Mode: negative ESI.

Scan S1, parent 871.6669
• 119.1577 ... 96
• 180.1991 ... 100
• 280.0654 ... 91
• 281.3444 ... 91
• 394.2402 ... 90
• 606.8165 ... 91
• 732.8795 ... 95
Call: Ion formula probably C53H91O9-. A better scan would help confirm this. Some main peaks are unassigned, so the spectrum may be mixed. It comes off at 23.9 min. Energy setting: 21.5.

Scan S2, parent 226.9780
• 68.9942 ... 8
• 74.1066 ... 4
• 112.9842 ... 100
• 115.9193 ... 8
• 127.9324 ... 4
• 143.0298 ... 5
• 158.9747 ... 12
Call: Likely inorganic or metal-containing ion. A better scan would help confirm this. Estimated probability 0.78. It comes off at 23.9 min. Energy setting: 21.5.

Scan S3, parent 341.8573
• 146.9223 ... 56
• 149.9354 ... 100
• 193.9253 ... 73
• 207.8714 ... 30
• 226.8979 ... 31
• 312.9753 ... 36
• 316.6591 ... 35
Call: Likely inorganic or metal-containing ion. Estimated probability 0.80. It comes off at 23.7 min. Energy setting: 21.5.

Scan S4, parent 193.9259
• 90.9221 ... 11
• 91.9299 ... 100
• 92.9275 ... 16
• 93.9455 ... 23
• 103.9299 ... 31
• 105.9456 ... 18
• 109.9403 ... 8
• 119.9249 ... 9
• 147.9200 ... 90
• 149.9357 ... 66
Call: Likely inorganic or metal-containing ion. Estimated probability 0.80. It comes off at 23.7 min. Energy setting: 21.5.

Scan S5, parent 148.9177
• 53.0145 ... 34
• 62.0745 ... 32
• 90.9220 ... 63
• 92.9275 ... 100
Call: Likely inorganic or metal-containing ion. Estimated probability 0.65. It comes off at 23.8 min. Energy setting: 21.5.

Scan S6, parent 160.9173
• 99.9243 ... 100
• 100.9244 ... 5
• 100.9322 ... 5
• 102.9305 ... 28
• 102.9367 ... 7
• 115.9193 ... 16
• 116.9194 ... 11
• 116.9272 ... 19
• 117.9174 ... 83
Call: Likely inorganic or metal-containing ion. Estimated probability 0.80. The spectrum may be mixed. It comes off at 23.6 min. Energy setting: 21.5.

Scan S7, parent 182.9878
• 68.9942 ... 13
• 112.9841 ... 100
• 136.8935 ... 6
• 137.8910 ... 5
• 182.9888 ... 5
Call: Likely inorganic or metal-containing ion. A better scan would help confirm this. Estimated probability 0.78. It comes off at 23.7 min. Energy setting: 21.5.

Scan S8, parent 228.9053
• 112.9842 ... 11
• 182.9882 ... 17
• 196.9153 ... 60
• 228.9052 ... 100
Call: Likely inorganic or metal-containing ion. Estimated probability 0.80. It comes off at 23.8 min. Energy setting: 21.5.

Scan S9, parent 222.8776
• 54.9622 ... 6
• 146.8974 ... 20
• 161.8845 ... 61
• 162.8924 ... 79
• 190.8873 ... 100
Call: Likely inorganic or metal-containing ion. Estimated probability 0.80. It comes off at 23.6 min. Energy setting: 21.5.

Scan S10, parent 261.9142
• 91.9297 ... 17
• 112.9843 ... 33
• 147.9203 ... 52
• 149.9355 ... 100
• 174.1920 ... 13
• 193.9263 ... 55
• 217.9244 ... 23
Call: Likely inorganic or metal-containing ion. Estimated probability 0.80. It comes off at 23.7 min. Energy setting: 21.5.

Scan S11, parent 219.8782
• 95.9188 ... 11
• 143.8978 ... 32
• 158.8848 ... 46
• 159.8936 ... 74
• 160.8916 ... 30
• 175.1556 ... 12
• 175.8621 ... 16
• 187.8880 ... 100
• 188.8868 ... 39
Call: Likely inorganic or metal-containing ion. Estimated probability 0.80. It comes off at 23.6 min. Energy setting: 21.5.

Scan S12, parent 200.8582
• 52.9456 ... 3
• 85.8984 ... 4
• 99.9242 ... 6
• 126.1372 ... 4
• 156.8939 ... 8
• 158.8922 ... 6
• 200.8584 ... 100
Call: Likely inorganic or metal-containing ion. Estimated probability 0.80. It comes off at 23.8 min. Energy setting: 21.5.

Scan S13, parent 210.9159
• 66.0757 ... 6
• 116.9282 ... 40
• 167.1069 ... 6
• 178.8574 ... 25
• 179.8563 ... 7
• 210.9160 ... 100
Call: Likely inorganic or metal-containing ion. Estimated probability 0.80. It comes off at 23.7 min. Energy setting: 21.5.

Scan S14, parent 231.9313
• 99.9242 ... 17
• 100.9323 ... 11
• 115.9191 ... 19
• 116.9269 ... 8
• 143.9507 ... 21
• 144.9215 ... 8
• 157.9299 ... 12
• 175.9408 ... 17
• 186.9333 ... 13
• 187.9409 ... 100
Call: Likely inorganic or metal-containing ion. Estimated probability 0.80. It comes off at 23.7 min. Energy setting: 21.5.

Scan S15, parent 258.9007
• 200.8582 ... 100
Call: Likely inorganic or metal-containing ion. A better scan would help confirm this. Estimated probability 0.78. It comes off at 23.6 min. Energy setting: 21.5.

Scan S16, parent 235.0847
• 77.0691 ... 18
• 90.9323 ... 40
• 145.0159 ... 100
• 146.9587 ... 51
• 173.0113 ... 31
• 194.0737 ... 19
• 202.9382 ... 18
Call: Likely inorganic or metal-containing ion. A better scan would help confirm this. Estimated probability 0.78. It comes off at 23.8 min. Energy setting: 21.5.

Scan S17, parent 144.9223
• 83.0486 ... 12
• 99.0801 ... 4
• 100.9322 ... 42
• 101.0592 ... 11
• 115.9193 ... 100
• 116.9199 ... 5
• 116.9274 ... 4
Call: Likely inorganic or metal-containing ion. Estimated probability 0.80. It comes off at 23.8 min. Energy setting: 21.5.

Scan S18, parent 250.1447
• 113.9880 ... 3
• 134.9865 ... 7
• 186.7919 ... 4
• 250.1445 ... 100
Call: Likely inorganic or metal-containing ion. A better scan would help confirm this. Estimated probability 0.78. It comes off at 23.9 min. Energy setting: 21.5.

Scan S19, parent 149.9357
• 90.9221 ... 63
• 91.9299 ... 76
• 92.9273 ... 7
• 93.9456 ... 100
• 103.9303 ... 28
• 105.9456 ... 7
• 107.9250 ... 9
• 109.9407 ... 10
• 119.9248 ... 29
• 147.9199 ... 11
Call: Likely inorganic or metal-containing ion. Estimated probability 0.80. It comes off at 23.8 min. Energy setting: 21.5.

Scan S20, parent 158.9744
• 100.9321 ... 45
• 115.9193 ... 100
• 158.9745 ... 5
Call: Likely inorganic or metal-containing ion. Estimated probability 0.80. It comes off at 23.8 min. Energy setting: 21.5.

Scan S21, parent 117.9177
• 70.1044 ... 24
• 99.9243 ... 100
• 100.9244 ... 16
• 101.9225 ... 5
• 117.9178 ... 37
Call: Likely inorganic or metal-containing ion. A better scan would help confirm this. Estimated probability 0.78. The spectrum may be mixed. It comes off at 23.7 min. Energy setting: 21.5.

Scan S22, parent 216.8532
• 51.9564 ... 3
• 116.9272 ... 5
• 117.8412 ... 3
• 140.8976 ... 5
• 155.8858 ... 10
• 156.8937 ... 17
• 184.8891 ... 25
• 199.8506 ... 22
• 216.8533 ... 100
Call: Likely inorganic or metal-containing ion. Estimated probability 0.80. It comes off at 23.7 min. Energy setting: 21.5.

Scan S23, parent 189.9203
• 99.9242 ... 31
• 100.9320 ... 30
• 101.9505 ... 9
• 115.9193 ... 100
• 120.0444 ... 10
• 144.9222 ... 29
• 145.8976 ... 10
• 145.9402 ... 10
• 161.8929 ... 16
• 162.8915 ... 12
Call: Likely inorganic or metal-containing ion. Estimated probability 0.80. It comes off at 23.7 min. Energy setting: 21.5.

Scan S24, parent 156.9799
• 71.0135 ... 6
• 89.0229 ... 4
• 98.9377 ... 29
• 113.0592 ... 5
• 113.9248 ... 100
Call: Likely inorganic or metal-containing ion. Estimated probability 0.80. It comes off at 23.7 min. Energy setting: 21.5.

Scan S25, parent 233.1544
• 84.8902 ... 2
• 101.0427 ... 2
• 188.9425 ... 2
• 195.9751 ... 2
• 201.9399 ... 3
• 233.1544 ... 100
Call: Likely inorganic or metal-containing ion. A better scan would help confirm this. Estimated probability 0.78. It comes off at 23.6 min. Energy setting: 21.5.

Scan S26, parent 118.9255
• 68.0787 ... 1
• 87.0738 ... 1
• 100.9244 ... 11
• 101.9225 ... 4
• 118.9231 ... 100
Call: Likely inorganic or metal-containing ion. Estimated probability 0.65. The spectrum may be mixed. It comes off at 23.6 min. Energy setting: 21.5.

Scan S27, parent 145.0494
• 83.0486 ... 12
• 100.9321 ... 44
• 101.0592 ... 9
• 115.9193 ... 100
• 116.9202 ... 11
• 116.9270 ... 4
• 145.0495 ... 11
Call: Likely inorganic or metal-containing ion. Estimated probability 0.80. The spectrum may be mixed. It comes off at 23.9 min. Energy setting: 21.5.

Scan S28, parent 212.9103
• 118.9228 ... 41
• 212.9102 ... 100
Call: Likely inorganic or metal-containing ion. Estimated probability 0.80. It comes off at 23.8 min. Energy setting: 21.5.

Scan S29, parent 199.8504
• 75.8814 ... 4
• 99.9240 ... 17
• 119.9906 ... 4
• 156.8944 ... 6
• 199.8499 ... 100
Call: Likely inorganic or metal-containing ion. Estimated probability 0.65. It comes off at 23.7 min. Energy setting: 21.5.

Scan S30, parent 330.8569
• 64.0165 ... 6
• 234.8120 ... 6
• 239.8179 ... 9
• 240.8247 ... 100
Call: Likely inorganic or metal-containing ion. Estimated probability 0.65. It comes off at 23.7 min. Energy setting: 21.5.

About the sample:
Source: Solanum lycopersicum
Instrument: Thermo Q Exactive Plus Orbitrap
Extract: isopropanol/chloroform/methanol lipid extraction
Strain: Moneymaker
Treatment: control (no waterlogging)
Method: C30 reversed phase, negative mode
Material: roots
This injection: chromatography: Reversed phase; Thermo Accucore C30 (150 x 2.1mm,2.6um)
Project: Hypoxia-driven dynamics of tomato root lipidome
